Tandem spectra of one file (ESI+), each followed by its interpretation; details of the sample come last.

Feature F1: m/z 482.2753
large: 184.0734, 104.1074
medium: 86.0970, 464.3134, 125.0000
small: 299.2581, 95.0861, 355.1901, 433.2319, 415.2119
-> Small ions: 104.1074 C5H14NO+, 86.0970 C5H12N+. Candidate ion formulas, none certain: C25H40NO8+ 0.55. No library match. Elutes at 9.9 min.

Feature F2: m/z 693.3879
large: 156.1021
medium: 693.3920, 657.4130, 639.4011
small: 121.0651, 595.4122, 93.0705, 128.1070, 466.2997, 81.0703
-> Mass differences fit HCl to 657.4130. Small ions: 156.1021 C8H14NO2+. Formula: undetermined. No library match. Elutes at 8.8 min.

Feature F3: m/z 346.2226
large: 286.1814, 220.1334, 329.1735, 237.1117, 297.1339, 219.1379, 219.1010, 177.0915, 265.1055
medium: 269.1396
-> Composition C17H32NO6+; not identified further. This scan alone may not settle the call. Elutes at 9.0 min.

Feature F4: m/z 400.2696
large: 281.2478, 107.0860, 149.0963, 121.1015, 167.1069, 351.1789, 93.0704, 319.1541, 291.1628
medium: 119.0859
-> Tentative composition C21H38NO6+. Estimated probability 0.58. Elutes at 10.1 min.
Fragment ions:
- 93.0704: C7H9+
- 107.0860: C8H11+
- 119.0859: C9H11+
- 121.1015: C9H13+
- 149.0963: C10H13O+
- 167.1069: C10H15O2+
- 281.2478: C18H33O2+

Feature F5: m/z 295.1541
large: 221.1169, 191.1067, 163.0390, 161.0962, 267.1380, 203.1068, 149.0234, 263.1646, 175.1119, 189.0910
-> Composition C16H23O5+; not identified further. Estimated probability 0.98. Elutes at 9.8 min.
Fragment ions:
- 149.0234: C8H5O3+
- 161.0962: C11H13O+
- 163.0390: C9H7O3+
- 175.1119: C12H15O+
- 189.0910: C12H13O2+
- 191.1067: C12H15O2+
- 203.1068: C13H15O2+ (loss of C3H8O3)

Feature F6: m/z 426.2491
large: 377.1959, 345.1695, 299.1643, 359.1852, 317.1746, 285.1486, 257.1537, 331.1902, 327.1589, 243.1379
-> Ion C22H36NO7+, likely [M+NH4]+ of C22H32O7; structure open. Estimated probability 0.97. Elutes at 9.9 min.
Fragment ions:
- 299.1643: C19H23O3+

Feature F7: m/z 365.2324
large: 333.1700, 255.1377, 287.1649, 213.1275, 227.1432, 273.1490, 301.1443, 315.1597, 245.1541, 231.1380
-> Ion C21H33O5+, likely [M+H]+ of C21H32O5; structure open. Estimated probability 0.79. Elutes at 9.8 min.
Fragment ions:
- 231.1380: C15H19O2+
- 245.1541: C16H21O2+
- 287.1649: C18H23O3+ (loss of C3H10O2)

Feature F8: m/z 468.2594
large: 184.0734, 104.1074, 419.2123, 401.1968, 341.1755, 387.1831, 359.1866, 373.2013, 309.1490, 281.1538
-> Small ions: 104.1074 C5H14NO+. Formula: undetermined. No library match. Elutes at 9.8 min.

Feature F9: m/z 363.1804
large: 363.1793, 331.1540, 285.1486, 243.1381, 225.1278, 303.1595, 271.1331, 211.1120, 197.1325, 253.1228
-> Ion C20H27O6+, likely [M+H]+ of C20H26O6; structure open. Estimated probability 0.85. Elutes at 9.5 min.
Fragment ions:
- 197.1325: C15H17+
- 211.1120: C15H15O+
- 225.1278: C16H17O+
- 243.1381: C16H19O2+
- 253.1228: C17H17O2+
- 271.1331: C17H19O3+ (loss of C3H8O3)
- 285.1486: C18H21O3+ (loss of C2H6O3)
- 303.1595: C18H23O4+ (loss of C2H4O2)
- 363.1793: precursor

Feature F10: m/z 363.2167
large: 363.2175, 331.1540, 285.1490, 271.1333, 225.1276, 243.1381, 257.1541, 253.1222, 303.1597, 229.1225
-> Composition C21H31O5+; not identified further. Estimated probability 1.00. Elutes at 9.5 min.
Fragment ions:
- 229.1225: C15H17O2+
- 243.1381: C16H19O2+
- 257.1541: C17H21O2+
- 285.1490: C18H21O3+ (loss of C3H10O2)
- 303.1597: C18H23O4+ (loss of C3H8O)
- 363.2175: precursor

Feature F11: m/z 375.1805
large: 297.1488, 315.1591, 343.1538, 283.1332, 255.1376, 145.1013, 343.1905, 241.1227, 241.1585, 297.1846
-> Small ions: 145.1013 C11H13+. Formula: undetermined. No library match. Elutes at 9.8 min.

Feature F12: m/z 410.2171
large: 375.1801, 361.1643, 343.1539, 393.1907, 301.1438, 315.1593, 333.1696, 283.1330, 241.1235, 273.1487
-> Ion C21H32NO7+, likely [M+NH4]+ of C21H28O7; structure open. Estimated probability 0.99. Elutes at 9.3 min.
Fragment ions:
- 273.1487: C17H21O3+
- 283.1330: C18H19O3+
- 301.1438: C18H21O4+
- 315.1593: C19H23O4+ (loss of C2H9NO3)

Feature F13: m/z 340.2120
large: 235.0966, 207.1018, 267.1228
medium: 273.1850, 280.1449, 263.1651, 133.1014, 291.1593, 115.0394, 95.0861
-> Tentative composition C18H30NO5+. This ion alone may not settle the call. Elutes at 10.3 min.

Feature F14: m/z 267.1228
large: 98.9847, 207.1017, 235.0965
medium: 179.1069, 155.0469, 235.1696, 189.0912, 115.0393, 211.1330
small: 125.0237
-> Ion C14H19O5+, likely [M+H]+ of C14H18O5; structure open. Estimated probability 0.88. Elutes at 10.2 min.
Fragment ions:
- 115.0393: C5H7O3+
- 179.1069: C11H15O2+ (loss of C3H4O3)
- 189.0912: C12H13O2+ (loss of C2H6O3)
- 207.1017: C12H15O3+ (loss of C2H4O2)
- 211.1330: C12H19O3+ (loss of C2O2)
- 235.0965: C13H15O4+ (loss of CH4O)

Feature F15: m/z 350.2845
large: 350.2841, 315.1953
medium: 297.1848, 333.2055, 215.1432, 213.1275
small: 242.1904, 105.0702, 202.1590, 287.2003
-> Small ions: 105.0702 C8H9+. Formula: undetermined. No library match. Elutes at 9.5 min.

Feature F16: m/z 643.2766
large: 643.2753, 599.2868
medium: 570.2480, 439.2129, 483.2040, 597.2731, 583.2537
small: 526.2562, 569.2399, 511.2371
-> Tentative composition C35H39N4O8+. The call may need more than this one scan. Estimated probability 0.67. Elutes at 10.1 min.
Possible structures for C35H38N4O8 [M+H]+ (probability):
- 0.30 Ep-PxB-6, C=CC1=C(C)C(=Cc2[nH]c(C3c4[nH]c(Cc5[nH]c(C=O)c(C)c5CCO)c(C)c4C(=O)C3C(=O)OC)c(CCC(=O)O)c2C)NC1=O
- 0.70 other
Fragment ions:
- 439.2129: C26H31O6+
- 569.2399: C32H33N4O6+ (loss of C3H6O2)
- 570.2480: C32H34N4O6+•
- 597.2731: C34H37N4O6+ (loss of CH2O2)
- 599.2868: C34H39N4O6+ (loss of CO2)
- 643.2753: precursor

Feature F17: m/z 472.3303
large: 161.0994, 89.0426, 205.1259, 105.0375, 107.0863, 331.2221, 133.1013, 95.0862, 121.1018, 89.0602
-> Small ions: 133.1013 C10H13+, 121.1018 C9H13+, 107.0863 C8H11+, 95.0862 C7H11+, 89.0602 C4H9O2+. Formula: undetermined. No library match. Elutes at 10.2 min.

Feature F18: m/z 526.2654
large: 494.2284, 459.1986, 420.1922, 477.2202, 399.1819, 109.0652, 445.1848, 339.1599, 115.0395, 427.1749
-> Small ions: 115.0395 C5H7O3+, 109.0652 C7H9O+. Formula: undetermined. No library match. Elutes at 9.2 min.

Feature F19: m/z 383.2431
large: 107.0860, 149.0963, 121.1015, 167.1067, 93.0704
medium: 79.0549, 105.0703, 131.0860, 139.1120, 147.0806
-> Ion C21H35O6+, likely [M+H]+ of C21H34O6; structure open. Estimated probability 0.71. Elutes at 10.0 min.
Fragment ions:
- 79.0549: C6H7+
- 93.0704: C7H9+
- 105.0703: C8H9+
- 107.0860: C8H11+
- 121.1015: C9H13+
- 131.0860: C10H11+
- 139.1120: C9H15O+
- 147.0806: C10H11O+
- 149.0963: C10H13O+
- 167.1067: C10H15O2+

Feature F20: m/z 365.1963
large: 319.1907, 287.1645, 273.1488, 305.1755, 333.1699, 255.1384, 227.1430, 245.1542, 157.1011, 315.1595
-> Ion C20H29O6+, likely [M+H]+ of C20H28O6; structure open. Estimated probability 0.84. Elutes at 9.7 min.
Fragment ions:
- 157.1011: C12H13+
- 227.1430: C16H19O+
- 245.1542: C16H21O2+
- 255.1384: C17H19O2+
- 273.1488: C17H21O3+ (loss of C3H8O3)
- 287.1645: C18H23O3+ (loss of C2H6O3)
- 305.1755: C18H25O4+ (loss of C2H4O2)
- 315.1595: C19H23O4+ (loss of CH6O2)
- 319.1907: C19H27O4+ (loss of CH2O2)
- 333.1699: C19H25O5+ (loss of CH4O)

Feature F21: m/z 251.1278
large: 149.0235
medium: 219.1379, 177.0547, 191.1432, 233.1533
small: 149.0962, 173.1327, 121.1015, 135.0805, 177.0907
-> Ion C14H19O4+, likely [M+H]+ of C14H18O4; structure open. Class: Benzene and substituted derivatives. Estimated probability 0.95. Elutes at 10.1 min.
Possible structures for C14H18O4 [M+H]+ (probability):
- 0.30 2-O-butyl 1-O-ethyl benzene-1,2-dicarboxylate, CCCCOC(=O)c1ccccc1C(=O)OCC
- 0.04 1-O-ethyl 2-O-(2-methylpropyl) benzene-1,2-dicarboxylate, CCOC(=O)c1ccccc1C(=O)OCC(C)C
- 0.66 other
Fragment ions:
- 149.0235: C8H5O3+
- 149.0962: C10H13O+
- 173.1327: C13H17+ (loss of CH2O4)
- 177.0547: C10H9O3+ (loss of C4H10O)

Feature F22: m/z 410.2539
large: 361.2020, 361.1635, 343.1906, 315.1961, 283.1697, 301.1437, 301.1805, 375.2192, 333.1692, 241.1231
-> Tentative composition C22H36NO6+. This scan alone may not settle the call. Estimated probability 0.82. Elutes at 10.0 min.
Fragment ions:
- 283.1697: C19H23O2+
- 301.1805: C19H25O3+
- 315.1961: C20H27O3+ (loss of C2H9NO3)
- 343.1906: C21H27O4+ (loss of CH9NO2)
- 361.2020: C21H29O5+ (loss of CH7NO)

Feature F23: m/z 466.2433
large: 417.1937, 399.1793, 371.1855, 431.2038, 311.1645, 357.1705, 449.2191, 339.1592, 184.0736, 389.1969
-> Mass differences fit NH3 to 449.2191. Formula: undetermined. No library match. Elutes at 9.3 min.

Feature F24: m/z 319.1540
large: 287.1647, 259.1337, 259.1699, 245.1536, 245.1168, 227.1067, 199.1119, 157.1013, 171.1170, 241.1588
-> Composition C18H23O5+; not identified further. Estimated probability 1.00. Elutes at 10.0 min.
Fragment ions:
- 157.1013: C12H13+
- 171.1170: C13H15+
- 199.1119: C14H15O+
- 227.1067: C15H15O2+ (loss of C3H8O3)
- 241.1588: C17H21O+ (loss of CH2O4)
- 245.1536: C16H21O2+ (loss of C2H2O3)
- 259.1337: C16H19O3+ (loss of C2H4O2)

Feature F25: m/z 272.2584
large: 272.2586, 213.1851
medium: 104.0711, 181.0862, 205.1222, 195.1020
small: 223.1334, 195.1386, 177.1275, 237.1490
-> Composition C16H34NO2+; not identified further. This scan alone may not settle the call. Estimated probability 0.98. Elutes at 9.1 min.
Fragment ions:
- 104.0711: C4H10NO2+
- 213.1851: C13H25O2+ (loss of C3H9N)
- 272.2586: precursor

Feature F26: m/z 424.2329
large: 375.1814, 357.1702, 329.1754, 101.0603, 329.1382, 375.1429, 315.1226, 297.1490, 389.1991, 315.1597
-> Ion C22H34NO7+, likely [M+NH4]+ of C22H30O7; structure open. Elutes at 8.7 min.

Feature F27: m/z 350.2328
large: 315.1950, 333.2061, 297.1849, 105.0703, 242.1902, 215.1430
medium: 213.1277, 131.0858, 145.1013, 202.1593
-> Composition C20H32NO4+; not identified further. Estimated probability 1.00. Elutes at 9.5 min.
Fragment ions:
- 105.0703: C8H9+
- 131.0858: C10H11+
- 145.1013: C11H13+
- 202.1593: C14H20N+
- 215.1430: C15H19O+
- 242.1902: C17H24N+
- 297.1849: C20H25O2+ (loss of 2 H2O + NH3)

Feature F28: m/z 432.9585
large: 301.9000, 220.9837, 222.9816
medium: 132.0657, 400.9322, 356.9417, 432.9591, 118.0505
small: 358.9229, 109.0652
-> Small ions: 132.0657 C5H10NO3+, 118.0505 C4H8NO3+. Formula: undetermined. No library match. Elutes at 9.2 min.

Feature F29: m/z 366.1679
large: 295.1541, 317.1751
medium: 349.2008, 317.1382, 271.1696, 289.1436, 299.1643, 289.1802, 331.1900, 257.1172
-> Likely metal adduct ion. Estimated probability 0.56. Elutes at 9.9 min.

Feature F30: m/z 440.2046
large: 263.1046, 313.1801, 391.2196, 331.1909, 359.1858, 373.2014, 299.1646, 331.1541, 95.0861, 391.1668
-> Small ions: 95.0861 C7H11+. Formula: undetermined. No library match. Elutes at 10.1 min.

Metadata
Source given for the study: environmental samples
MS platform: Q Exactive
Setting: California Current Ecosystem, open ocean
Extract: solid-phase extraction, PPL cartridge
Material: seawater dissolved organic matter
Title: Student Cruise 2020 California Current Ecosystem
Keywords: DOM, Ocean, CCE
